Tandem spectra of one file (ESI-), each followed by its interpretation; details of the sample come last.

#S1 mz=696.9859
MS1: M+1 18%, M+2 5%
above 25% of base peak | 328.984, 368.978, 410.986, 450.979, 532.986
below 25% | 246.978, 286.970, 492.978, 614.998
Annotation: Reads as inorganic or metal-containing ion. Retention 6.0 min. CE 30.

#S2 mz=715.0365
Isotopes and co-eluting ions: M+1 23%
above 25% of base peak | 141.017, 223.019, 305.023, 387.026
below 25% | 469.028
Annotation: Probably not a sample metabolite as such: salt cluster ion, C18H27O18Na8-. Retention 6.0 min. CE 30.

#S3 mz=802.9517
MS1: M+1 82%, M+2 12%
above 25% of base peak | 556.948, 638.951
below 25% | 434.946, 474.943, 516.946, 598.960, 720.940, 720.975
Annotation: Probably not a sample metabolite as such: salt cluster ion, C16H28O21PNa6K2-. Retention 6.0 min. CE 30.

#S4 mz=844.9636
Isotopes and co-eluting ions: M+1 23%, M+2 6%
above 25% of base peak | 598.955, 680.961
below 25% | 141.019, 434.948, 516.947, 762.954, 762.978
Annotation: Probably not a sample metabolite as such: salt cluster ion, C18H30O22PNa6K2-. Retention 6.0 min. CE 30.

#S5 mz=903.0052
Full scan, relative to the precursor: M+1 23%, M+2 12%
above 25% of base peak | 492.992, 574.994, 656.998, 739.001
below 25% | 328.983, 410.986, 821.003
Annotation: Probably not a sample metabolite as such: salt cluster ion, C20H31O22F3Na8K-. Retention 6.0 min. CE 30.

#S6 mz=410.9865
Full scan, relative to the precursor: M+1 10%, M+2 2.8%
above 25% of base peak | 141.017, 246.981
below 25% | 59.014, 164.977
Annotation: Reads as inorganic or metal-containing ion. A better scan would help confirm this. Retention 6.0 min. CE 30.

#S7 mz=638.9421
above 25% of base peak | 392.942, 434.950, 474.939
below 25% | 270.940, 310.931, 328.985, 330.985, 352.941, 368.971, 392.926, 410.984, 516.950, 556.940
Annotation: Reads as inorganic or metal-containing ion. Retention 6.0 min. CE 30.

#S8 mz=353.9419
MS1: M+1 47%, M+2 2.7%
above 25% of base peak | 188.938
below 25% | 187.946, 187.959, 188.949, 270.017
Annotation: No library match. Formula: undetermined. Retention 6.1 min. CE 30.

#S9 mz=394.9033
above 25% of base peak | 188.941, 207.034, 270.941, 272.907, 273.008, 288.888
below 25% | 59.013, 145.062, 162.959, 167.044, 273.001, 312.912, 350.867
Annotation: Reads as inorganic or metal-containing ion. The spectrum may be mixed. Retention 6.1 min. CE 30.

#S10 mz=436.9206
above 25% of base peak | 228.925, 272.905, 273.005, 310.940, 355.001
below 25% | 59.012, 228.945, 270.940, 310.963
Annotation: Reads as inorganic or metal-containing ion. A better scan would help confirm this. The spectrum may be mixed. Retention 6.1 min. CE 30.

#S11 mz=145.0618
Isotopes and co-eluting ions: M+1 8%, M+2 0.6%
above 25% of base peak | 41.999 [CNO- cyanate], 56.996
below 25% | 41.006, 58.030 [C2H4NO- (loss of C3H5NO2)], 60.993 [CHO3- (loss of C4H8N2)], 74.025 [C2H4NO2- glycinate], 82.028, 109.038, 127.051 [C5H7N2O2- (loss of H2O)]
Annotation: [M-H]- of C5H10N2O3, probably Glutamine, NC(=O)CCC(N)C(=O)O. Retention 6.1 min. CE 30.
Structure candidates for C5H10N2O3 [M-H]-, most likely first: Glutamine, NC(=O)CCC(N)C(=O)O: 79%; not listed: 21%

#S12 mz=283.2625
above 25% of base peak | 59.015 [C2H3O2-]
below 25% | 145.060
Annotation: Likely formula C18H36O2 ([M-H]-, ion C18H35O2-). A better scan would help confirm this. The spectrum may be mixed. Retention 6.2 min. CE 30.
Structure candidates for C18H36O2 [M-H]-, most likely first: Palmityl acetate, CCCCCCCCCCCCCCCCOC(C)=O: 25%; not listed: 75%

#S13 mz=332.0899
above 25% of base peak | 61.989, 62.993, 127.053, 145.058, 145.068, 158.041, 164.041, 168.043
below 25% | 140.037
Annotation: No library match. Ranked ion formulas (unconfirmed): C12H18N3O6S- (100% of fragment height). Retention 6.2 min. CE 30.

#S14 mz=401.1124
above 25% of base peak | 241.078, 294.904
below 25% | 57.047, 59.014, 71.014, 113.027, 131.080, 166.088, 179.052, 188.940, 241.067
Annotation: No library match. Formula: undetermined. Fragments with one fitting formula: 71.014 C3H3O2-, 59.014 C2H3O2-, 57.047 C2H5N2-. The spectrum may be mixed. Retention 6.2 min. CE 30.

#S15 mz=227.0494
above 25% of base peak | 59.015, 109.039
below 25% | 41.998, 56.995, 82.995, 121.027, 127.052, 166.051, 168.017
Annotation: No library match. Ranked ion formulas (unconfirmed): C9H11N2O3S- (75% of fragment height). The first would be C9H12N2O3S as [M-H]-. Under C9H11N2O3S-: fragment formulas: 166.051 C8H8NO3-, 127.052 C5H7N2O2-, 109.039 C5H5N2O-, 82.995 C4H3S-, 59.015 C2H3O2-, 41.998 CNO-. Retention 6.2 min. CE 30.

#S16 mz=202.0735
above 25% of base peak | 59.015 [C2H3O2-]
below 25% | 60.017
Annotation: Likely formula C8H13NO5 ([M-H]-, ion C8H12NO5-). A better scan would help confirm this. The spectrum may be mixed. Retention 6.2 min. CE 30.

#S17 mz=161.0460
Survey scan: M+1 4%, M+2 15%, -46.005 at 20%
above 25% of base peak | 59.015 [C2H3O2-]
below 25% | 60.994 [CHO3-]
Annotation: Composition C6H9O5-; not identified further. Retention 6.2 min. CE 30.

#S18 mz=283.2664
above 25% of base peak | 59.014 [C2H3O2-], 183.992
below 25% | 201.026
Annotation: Likely formula C18H36O2 ([M-H]-, ion C18H35O2-). Class: Fatty Acyls. A better scan would help confirm this. The spectrum may be mixed. Retention 6.2 min. CE 30.

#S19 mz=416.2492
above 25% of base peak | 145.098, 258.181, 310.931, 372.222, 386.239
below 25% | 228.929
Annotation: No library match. Formula: undetermined. Neutral losses: CH2O to 386.239. The spectrum may be mixed. Retention 6.2 min. CE 30.

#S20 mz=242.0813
above 25% of base peak | 59.015 [C2H3O2-], 61.988, 78.962
Annotation: Composition C7H17NO6P-; not identified further. Class: Organic phosphoric acids and derivatives. A better scan would help confirm this. Retention 6.3 min. CE 30.

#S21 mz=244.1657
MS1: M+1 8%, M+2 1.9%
above 25% of base peak | 145.097 [C6H13N2O2- (loss of C5H9NO)], 200.169
Annotation: Likely formula C11H23N3O3 ([M-H]-, ion C11H22N3O3-). A better scan would help confirm this. Retention 6.3 min. CE 30.
Structure candidates for C11H23N3O3 [M-H]-, most likely first: Valyllysine, CC(C)C(N)C(=O)NC(CCCCN)C(=O)O: 36%; not listed: 64%

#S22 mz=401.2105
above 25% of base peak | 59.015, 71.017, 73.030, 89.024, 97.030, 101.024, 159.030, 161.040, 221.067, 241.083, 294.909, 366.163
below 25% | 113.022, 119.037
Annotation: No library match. Formula: undetermined. Fragments with one fitting formula: 89.024 C3H5O3-, 73.030 C3H5O2-, 59.015 C2H3O2-. The spectrum may be mixed. Retention 6.3 min. CE 30.

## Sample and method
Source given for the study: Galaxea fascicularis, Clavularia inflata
Acquired on: ABI Sciex 6600 TripleTOF
Material: whole coral holobiont
Treatment: control (27 °C)
Time: 72 h
Method: HILIC, negative mode
Sample: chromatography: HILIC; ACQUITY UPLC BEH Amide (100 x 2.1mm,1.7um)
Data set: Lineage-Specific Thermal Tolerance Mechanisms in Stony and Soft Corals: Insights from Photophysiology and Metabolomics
